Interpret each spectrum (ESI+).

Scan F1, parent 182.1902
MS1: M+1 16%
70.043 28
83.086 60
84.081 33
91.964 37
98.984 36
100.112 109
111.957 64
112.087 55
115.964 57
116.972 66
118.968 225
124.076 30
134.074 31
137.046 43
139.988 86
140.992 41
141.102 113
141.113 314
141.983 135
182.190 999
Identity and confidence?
Tentative composition C12H24N+. Retention time: 3.3 min. CE 35.

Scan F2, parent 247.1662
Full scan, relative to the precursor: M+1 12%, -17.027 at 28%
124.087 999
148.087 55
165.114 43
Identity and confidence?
Tentative composition C12H19N6+. Retention time: 3.3 min. CE 35.

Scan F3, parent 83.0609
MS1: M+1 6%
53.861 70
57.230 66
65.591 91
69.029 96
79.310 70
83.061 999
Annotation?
Ion formula C4H7N2+; adduct and structure open. Possibly formed in the source. Retention time: 3.3 min. CE 35.

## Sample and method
Sample: blank or medium control
